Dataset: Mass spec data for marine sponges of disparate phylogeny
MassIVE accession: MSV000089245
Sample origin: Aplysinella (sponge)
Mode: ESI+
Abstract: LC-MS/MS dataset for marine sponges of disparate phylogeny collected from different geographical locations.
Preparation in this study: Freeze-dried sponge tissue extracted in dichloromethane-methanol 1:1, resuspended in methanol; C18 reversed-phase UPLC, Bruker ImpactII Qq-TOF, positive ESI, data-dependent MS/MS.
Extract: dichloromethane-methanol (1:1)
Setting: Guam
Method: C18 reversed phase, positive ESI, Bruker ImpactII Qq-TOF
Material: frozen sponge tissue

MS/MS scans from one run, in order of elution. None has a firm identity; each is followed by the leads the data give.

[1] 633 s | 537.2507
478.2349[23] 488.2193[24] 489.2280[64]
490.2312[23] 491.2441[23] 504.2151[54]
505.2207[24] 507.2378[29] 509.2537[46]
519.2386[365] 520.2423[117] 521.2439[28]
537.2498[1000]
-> Formula candidates: C31H37O8+ 0.57. If C31H37O8+: peaks explained: 519.2386 C31H35O7+, 509.2537 C30H37O7+, 507.2378 C30H35O7+, 491.2441 C30H35O6+, 489.2280 C30H33O6+. Neutral losses: H2O to 519.2386, CO to 509.2537.

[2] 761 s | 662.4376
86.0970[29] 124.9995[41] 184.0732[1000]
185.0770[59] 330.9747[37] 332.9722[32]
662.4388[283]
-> Probably PS O-28:2, C34H64NO9P, as [M+H]+. (p = 0.74).
Assigned peaks: 124.9995 = C2H6O4P+; 184.0732 = C5H15NO4P+; 662.4388 = C34H65NO9P+ (precursor)

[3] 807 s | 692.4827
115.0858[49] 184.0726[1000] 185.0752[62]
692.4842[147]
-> Best ion formula, uncertain: C36H71NO9P+. Class: Glycerophospholipids. This scan alone may not settle the call. (p = 0.82).
Assigned peaks: 184.0726 = C5H15NO4P+; 692.4842 = C36H71NO9P+ (precursor)

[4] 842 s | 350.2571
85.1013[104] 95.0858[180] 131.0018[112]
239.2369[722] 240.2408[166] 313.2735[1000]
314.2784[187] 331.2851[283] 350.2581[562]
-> Small ions: 95.0858 C7H11+, 85.1013 C6H13+.

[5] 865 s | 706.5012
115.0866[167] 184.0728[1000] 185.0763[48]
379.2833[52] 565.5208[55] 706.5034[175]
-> Probably PS O-31:1, C37H72NO9P, as [M+H]+. (p = 0.74).
Assigned peaks: 184.0728 = C5H15NO4P+; 379.2833 = C23H39O4+; 565.5208 = C36H69O4+; 706.5034 = C37H73NO9P+ (precursor)

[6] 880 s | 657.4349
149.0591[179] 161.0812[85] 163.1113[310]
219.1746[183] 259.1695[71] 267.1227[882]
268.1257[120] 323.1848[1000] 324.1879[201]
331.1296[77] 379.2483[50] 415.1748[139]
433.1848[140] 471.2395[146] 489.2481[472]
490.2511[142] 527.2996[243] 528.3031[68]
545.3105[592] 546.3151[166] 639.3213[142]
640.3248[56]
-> [M+H]+ of C39H60O8; best candidate, uncertain: CC(C)(C)c1cc(CCC(=O)OCC(CO)(CO)COC(=O)CCc2cc(C(C)(C)C)c(O)c(C(C)(C)C)c2)cc(C(C)(C)C)c1O. (p = 0.58).
Structure candidates for C39H60O8 [M+H]+, most likely first: CC(C)(C)c1cc(CCC(=O)OCC(CO)(CO)COC(=O)CCc2cc(C(C)(C)C)c(O)c(C(C)(C)C)c2)cc(C(C)(C)C)c1O 58%; CC(C)(C)c1cc(CCC(=O)OCC(C)(COC(=O)CCc2cc(C(C)(C)C)c(O)c(C(C)(C)C)c2)C(O)O)cc(C(C)(C)C)c1O 4%; none of these 38%
Assigned peaks: 149.0591 = C9H9O2+; 161.0812 = C7H13O4+; 163.1113 = C11H15O+; 219.1746 = C15H23O+; 259.1695 = C17H23O2+; 267.1227 = C14H19O5+; 323.1848 = C18H27O5+; 379.2483 = C22H35O5+; 415.1748 = C23H27O7+; 433.1848 = C23H29O8+; 471.2395 = C27H35O7+; 489.2481 = C27H37O8+; 527.2996 = C31H43O7+; 545.3105 = C31H45O8+

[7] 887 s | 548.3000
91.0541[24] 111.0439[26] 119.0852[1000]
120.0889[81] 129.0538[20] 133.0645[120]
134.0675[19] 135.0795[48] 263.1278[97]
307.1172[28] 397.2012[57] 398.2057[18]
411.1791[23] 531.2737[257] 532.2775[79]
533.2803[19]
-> C33H42NO6+; most likely C33H38O6 as [M+NH4]+. No structure assigned. This scan alone may not settle the call. (p = 0.84).
Assigned peaks: 119.0852 = C9H11+; 133.0645 = C9H9O+; 135.0795 = C9H11O+; 263.1278 = C15H19O4+; 397.2012 = C24H29O5+; 531.2737 = C33H39O6+ (loss of NH3)

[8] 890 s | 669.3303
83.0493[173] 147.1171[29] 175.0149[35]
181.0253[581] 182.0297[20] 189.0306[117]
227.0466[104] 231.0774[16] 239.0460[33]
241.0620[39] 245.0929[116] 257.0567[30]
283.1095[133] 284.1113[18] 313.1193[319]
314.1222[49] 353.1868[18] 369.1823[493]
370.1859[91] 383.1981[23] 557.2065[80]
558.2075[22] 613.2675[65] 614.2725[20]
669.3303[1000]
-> Best ion formula, uncertain: C34H55O9P2+. (p = 0.57).
Assigned peaks: 83.0493 = C5H7O+; 147.1171 = C11H15+; 175.0149 = C6H8O4P+; 181.0253 = C5H10O5P+; 189.0306 = C7H10O4P+; 227.0466 = C10H12O4P+; 241.0620 = C11H14O4P+; 245.0929 = C11H18O4P+; 257.0567 = C11H14O5P+; 313.1193 = C15H22O5P+; 369.1823 = C19H30O5P+; 557.2065 = C26H39O9P2+; 613.2675 = C30H47O9P2+ (loss of C4H8); 669.3303 = C34H55O9P2+ (precursor)

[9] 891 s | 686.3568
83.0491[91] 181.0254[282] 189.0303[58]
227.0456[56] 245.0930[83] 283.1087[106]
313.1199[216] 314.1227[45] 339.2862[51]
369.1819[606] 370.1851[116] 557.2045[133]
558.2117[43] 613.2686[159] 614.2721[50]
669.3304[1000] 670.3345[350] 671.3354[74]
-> C34H58NO9P2+; most likely C34H54O9P2 as [M+NH4]+. No structure assigned. (p = 0.80).
Assigned peaks: 83.0491 = C5H7O+; 181.0254 = C5H10O5P+; 189.0303 = C7H10O4P+; 227.0456 = C10H12O4P+; 245.0930 = C11H18O4P+; 283.1087 = C14H20O4P+; 557.2045 = C26H39O9P2+; 613.2686 = C30H47O9P2+ (loss of C4H11N); 669.3304 = C34H55O9P2+ (loss of NH3)

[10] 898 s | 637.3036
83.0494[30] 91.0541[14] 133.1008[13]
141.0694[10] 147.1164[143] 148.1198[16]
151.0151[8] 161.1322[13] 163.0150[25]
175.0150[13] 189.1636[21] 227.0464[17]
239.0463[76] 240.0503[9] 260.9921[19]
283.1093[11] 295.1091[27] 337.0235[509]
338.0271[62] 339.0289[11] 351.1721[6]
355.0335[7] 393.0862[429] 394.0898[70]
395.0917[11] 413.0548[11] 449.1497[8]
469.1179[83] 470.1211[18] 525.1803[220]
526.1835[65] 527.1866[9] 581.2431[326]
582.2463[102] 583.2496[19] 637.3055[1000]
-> Best ion formula, uncertain: C33H51O8P2+. (p = 0.58).
Assigned peaks: 83.0494 = C5H7O+; 147.1164 = C11H15+; 163.0150 = C5H8O4P+; 189.1636 = C14H21+; 393.0862 = C15H23O8P2+; 469.1179 = C21H27O8P2+; 525.1803 = C25H35O8P2+; 581.2431 = C29H43O8P2+ (loss of C4H8); 637.3055 = C33H51O8P2+ (precursor)

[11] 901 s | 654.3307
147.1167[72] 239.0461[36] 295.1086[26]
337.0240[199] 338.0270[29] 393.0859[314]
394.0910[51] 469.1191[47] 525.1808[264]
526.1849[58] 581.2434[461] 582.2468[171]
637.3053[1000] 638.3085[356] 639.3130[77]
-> Best ion formula, uncertain: C33H54NO8P2+. This spectrum alone may not be enough to confirm it. (p = 0.61).
Structure candidates for C33H50O8P2 [M+NH4]+, most likely first: CC(C)(C)c1ccc(OP2(=O)OCC3(CO2)COP(=O)(Oc2ccc(C(C)(C)C)cc2C(C)(C)C)OC3)c(C(C)(C)C)c1 30%; none of these 70%
Assigned peaks: 147.1167 = C11H15+; 393.0859 = C15H23O8P2+; 469.1191 = C21H27O8P2+; 525.1808 = C25H35O8P2+; 581.2434 = C29H43O8P2+ (loss of C4H11N); 637.3053 = C33H51O8P2+ (loss of NH3)

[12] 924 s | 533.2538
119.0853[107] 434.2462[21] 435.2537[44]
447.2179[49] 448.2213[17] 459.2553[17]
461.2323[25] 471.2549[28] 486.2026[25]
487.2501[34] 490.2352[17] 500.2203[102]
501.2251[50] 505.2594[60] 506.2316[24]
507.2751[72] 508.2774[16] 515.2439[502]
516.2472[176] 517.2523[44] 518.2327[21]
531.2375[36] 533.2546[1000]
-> Formula candidates: C32H37O7+ 0.78; C25H42O10P+ 0.09. If C32H37O7+: assigned ions: 515.2439 C32H35O6+, 505.2594 C31H37O6+, 487.2501 C31H35O5+, 471.2549 C31H35O4+, 461.2323 C29H33O5+, 447.2179 C28H31O5+, 435.2537 C28H35O4+, 119.0853 C9H11+. Neutral losses: H2O to 515.2439, CO to 505.2594.

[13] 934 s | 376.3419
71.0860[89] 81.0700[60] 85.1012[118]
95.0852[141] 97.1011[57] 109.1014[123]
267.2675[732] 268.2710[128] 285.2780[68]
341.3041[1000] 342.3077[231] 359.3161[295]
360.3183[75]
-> Probably MG 18:0, C21H42O4, as [M+NH4]+. (p = 0.75).
Assigned peaks: 71.0860 = C5H11+; 81.0700 = C6H9+; 85.1012 = C6H13+; 95.0852 = C7H11+; 97.1011 = C7H13+; 109.1014 = C8H13+; 267.2675 = C18H35O+; 285.2780 = C18H37O2+ (loss of C3H9NO2); 341.3041 = C21H41O3+ (loss of H2O + NH3); 359.3161 = C21H43O4+ (loss of NH3)

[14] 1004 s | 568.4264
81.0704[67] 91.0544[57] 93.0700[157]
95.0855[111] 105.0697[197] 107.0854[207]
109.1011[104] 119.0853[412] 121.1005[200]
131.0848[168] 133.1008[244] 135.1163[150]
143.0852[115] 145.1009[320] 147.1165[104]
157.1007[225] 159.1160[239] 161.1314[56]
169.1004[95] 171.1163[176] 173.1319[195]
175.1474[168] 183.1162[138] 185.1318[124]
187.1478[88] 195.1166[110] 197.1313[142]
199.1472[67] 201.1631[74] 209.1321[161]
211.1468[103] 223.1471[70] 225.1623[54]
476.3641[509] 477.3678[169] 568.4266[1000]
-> Formula candidates: C36H59NO2P+ 0.09. Small ions: 147.1165 C11H15+, 145.1009 C11H13+, 143.0852 C11H11+, 133.1008 C10H13+, 119.0853 C9H11+, 109.1011 C8H13+, 107.0854 C8H11+, 105.0697 C8H9+, 95.0855 C7H11+, 93.0700 C7H9+, 91.0544 C7H7+, 81.0704 C6H9+.

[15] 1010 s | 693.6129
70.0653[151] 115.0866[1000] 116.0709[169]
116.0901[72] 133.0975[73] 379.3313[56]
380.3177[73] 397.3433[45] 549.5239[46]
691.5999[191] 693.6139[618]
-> C42H81N2O5+; most likely C42H80N2O5 as [M+H]+. No structure assigned. Class: Carboxylic acids and derivatives. (p = 0.94).
Structure candidates for C42H80N2O5 [M+H]+, most likely first: CCCCCCCCCCCCCCCC(CC(=O)NC(CCCN)C(=O)O)OC(=O)CCCCCCCCCC1CC1CCCCCC 24%; CCCCCCCCCC=CCCCCCCCC(=O)OC(CCCCCCCCC)CCCCCCCC(=O)NC(CCCN)C(=O)O 3%; CCCCCCCCC=CCCCCCCCCC(=O)OC(CCCCCCCCCCCCCCC)CC(=O)NC(CCCN)C(=O)O (in silico) 3%; none of these 70%
Assigned peaks: 70.0653 = C4H8N+; 115.0866 = C5H11N2O+; 116.0709 = C5H10NO2+; 133.0975 = C5H13N2O2+; 379.3313 = C23H43N2O2+; 380.3177 = C23H42NO3+; 397.3433 = C23H45N2O3+; 549.5239 = C36H69O3+; 693.6139 = C42H81N2O5+ (precursor)

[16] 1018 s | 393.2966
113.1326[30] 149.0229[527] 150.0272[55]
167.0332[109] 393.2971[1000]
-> C22H42NaO4+; most likely C22H42O4 as [M+Na]+. No structure assigned.
